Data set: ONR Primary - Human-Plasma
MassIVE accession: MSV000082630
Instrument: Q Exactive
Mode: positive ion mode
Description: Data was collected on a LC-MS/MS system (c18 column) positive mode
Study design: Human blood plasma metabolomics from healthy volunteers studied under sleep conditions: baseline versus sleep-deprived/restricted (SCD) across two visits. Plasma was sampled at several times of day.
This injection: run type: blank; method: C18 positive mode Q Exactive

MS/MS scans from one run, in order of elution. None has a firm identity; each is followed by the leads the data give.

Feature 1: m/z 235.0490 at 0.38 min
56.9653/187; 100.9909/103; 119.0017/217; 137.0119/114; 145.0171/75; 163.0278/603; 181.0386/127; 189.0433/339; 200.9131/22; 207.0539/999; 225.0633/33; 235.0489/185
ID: Reads as metal adduct ion. (p = 0.90)

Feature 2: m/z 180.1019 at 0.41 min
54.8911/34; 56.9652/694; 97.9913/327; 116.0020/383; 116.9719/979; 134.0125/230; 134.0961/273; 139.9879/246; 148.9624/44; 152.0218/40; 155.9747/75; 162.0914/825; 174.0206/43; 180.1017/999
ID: The ion is C10H14NO2+. Much of the strong signal is not assigned to this ion.

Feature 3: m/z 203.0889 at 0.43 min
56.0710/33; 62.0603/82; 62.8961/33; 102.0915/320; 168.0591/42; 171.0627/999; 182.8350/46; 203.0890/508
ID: Best ion formula, uncertain: C7H16NaO5+. (p = 0.78).
Peak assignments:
  171.0627 C6H12NaO4+
  203.0890 precursor

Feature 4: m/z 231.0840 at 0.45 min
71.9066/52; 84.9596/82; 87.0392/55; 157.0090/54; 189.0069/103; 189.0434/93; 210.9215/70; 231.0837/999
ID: Best ion formula, uncertain: C8H16NaO6+. This ion alone may not settle the call.

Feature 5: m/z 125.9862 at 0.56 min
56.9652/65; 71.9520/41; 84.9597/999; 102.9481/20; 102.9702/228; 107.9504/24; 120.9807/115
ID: Likely calcium adduct ion: CaC3H4NO2+. (p = 0.65)

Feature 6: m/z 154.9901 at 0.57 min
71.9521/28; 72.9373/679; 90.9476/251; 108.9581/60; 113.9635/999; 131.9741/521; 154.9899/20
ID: Reads as inorganic or metal-containing ion. (p = 0.80)

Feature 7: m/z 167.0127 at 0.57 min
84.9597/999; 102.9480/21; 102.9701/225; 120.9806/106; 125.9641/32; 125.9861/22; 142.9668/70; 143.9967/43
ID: Reads as inorganic or metal-containing ion. (p = 0.80)

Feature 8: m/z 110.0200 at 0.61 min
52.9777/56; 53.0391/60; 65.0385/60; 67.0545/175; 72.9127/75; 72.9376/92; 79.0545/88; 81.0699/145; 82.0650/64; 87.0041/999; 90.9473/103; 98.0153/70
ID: Likely magnesium adduct ion: MgC2H4N3O+. This scan alone may not settle the call. (p = 0.90)

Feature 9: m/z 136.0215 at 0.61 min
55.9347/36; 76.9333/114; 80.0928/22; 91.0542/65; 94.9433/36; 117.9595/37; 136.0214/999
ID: Reads as inorganic or metal-containing ion. (p = 0.80)

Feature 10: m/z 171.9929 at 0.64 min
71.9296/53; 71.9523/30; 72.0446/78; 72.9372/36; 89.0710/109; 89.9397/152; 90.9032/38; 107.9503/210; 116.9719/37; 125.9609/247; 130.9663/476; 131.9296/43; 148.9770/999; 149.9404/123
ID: Reads as inorganic or metal-containing ion. (p = 0.80)

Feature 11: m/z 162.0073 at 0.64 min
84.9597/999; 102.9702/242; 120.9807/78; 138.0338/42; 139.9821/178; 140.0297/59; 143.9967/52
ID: Reads as inorganic or metal-containing ion. (p = 0.80)

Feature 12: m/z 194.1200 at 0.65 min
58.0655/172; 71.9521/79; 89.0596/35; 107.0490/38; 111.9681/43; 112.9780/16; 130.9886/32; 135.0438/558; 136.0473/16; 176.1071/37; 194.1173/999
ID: Ion C11H16NO2+, likely [M+H]+ of C11H15NO2; structure open. (p = 0.85).
Peak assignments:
  58.0655 C3H8N+
  107.0490 C7H7O+
  135.0438 C8H7O2+
  176.1071 C11H14NO+
  194.1173 precursor
Structure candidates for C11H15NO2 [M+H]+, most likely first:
  Butyl 4-aminobenzoate, CCCCOC(=O)c1ccc(N)cc1, p=17%
  pentyl pyridine-4-carboxylate, CCCCCOC(=O)c1ccncc1, p=4%
  none of these, p=79%

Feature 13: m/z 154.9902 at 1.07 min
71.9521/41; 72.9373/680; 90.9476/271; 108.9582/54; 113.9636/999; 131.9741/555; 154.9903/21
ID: Reads as inorganic or metal-containing ion. (p = 0.80)

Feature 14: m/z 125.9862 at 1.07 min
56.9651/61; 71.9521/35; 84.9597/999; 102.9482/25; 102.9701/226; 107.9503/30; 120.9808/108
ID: Likely calcium adduct ion: CaC3H4NO2+. (p = 0.65)

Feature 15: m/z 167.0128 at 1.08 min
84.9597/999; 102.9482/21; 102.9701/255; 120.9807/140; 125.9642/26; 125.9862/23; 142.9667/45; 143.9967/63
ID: Reads as inorganic or metal-containing ion. (p = 0.80)

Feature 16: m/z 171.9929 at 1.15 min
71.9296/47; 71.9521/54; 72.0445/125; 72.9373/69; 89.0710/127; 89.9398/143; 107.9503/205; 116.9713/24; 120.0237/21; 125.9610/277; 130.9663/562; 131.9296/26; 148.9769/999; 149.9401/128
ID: Reads as inorganic or metal-containing ion. (p = 0.80)

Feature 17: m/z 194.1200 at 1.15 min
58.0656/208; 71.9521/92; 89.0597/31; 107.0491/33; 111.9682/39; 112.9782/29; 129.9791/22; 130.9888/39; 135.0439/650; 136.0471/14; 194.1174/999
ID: Ion C11H16NO2+, likely [M+H]+ of C11H15NO2; structure open. (p = 0.85).
Peak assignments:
  58.0656 C3H8N+
  107.0491 C7H7O+
  135.0439 C8H7O2+
  194.1174 precursor
Structure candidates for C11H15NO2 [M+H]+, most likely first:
  Butyl 4-aminobenzoate, CCCCOC(=O)c1ccc(N)cc1, p=17%
  pentyl pyridine-4-carboxylate, CCCCCOC(=O)c1ccncc1, p=4%
  none of these, p=79%

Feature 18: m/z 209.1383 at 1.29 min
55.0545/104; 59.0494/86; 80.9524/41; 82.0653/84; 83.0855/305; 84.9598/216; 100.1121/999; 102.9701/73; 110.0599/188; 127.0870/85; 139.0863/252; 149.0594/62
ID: The ion is C9H21O5+. Much of the strong signal is not assigned to this ion.

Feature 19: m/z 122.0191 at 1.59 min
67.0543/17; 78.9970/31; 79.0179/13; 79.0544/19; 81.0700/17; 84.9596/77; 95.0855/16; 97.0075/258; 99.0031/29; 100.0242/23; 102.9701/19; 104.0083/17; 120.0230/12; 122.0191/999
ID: No formula scored well. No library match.

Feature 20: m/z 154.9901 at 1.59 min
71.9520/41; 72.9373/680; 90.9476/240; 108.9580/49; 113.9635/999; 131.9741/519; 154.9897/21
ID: Reads as inorganic or metal-containing ion. (p = 0.80)

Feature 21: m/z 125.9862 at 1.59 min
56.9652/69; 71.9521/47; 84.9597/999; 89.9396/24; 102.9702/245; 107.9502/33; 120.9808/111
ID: Likely calcium adduct ion: CaC3H4NO2+. (p = 0.65)

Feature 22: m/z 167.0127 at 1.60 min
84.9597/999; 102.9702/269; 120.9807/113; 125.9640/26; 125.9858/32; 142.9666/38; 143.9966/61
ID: Reads as inorganic or metal-containing ion. (p = 0.80)

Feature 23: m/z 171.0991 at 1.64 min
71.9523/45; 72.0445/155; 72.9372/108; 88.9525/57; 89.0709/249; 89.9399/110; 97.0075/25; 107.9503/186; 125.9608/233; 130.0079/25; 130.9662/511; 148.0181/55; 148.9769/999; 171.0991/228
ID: No formula scored well. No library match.

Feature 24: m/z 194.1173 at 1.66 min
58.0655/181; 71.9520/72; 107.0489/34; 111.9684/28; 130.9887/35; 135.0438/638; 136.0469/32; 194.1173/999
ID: [M]+ of C11H16NO2; a weak lead is (4-carboxyphenyl)methyl-trimethylazanium, C[N+](C)(C)Cc1ccc(C(=O)O)cc1 or something close to it. (p = 0.52).
Peak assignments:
  58.0655 C3H8N+
  107.0489 C7H7O+
  135.0438 C8H7O2+
  194.1173 precursor
Structure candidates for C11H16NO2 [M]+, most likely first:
  (4-carboxyphenyl)methyl-trimethylazanium, C[N+](C)(C)Cc1ccc(C(=O)O)cc1, p=39%
  (3-carboxyphenyl)methyl-trimethylazanium, C[N+](C)(C)Cc1cccc(C(=O)O)c1, p=6%
  none of these, p=55%

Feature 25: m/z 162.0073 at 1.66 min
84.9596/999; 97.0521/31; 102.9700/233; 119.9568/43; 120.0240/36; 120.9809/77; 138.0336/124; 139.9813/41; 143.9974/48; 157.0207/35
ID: Reads as metal adduct ion. (p = 0.64)

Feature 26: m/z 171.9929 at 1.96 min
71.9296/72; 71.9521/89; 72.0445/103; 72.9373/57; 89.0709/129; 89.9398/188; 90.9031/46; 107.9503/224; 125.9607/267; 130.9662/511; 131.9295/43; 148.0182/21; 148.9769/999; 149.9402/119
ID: Reads as inorganic or metal-containing ion. (p = 0.80)

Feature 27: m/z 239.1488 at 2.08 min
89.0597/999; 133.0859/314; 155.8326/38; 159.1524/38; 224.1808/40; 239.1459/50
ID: [M+H]+ of C10H22O6; best candidate, uncertain: pentaethylene glycol, OCCOCCOCCOCCOCCO. Likely class: Organooxygen compounds. (p = 0.67).
Peak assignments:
  89.0597 C4H9O2+
  133.0859 C6H13O3+
  239.1459 precursor
Structure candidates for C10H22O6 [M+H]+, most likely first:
  pentaethylene glycol, OCCOCCOCCOCCOCCO, p=67%
  none of these, p=33%

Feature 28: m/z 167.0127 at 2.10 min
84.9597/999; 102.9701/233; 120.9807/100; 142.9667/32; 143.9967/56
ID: Reads as inorganic or metal-containing ion. (p = 0.80)

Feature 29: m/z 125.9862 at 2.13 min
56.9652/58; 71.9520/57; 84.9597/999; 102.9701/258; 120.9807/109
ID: Likely calcium adduct ion: CaC3H4NO2+. (p = 0.65)
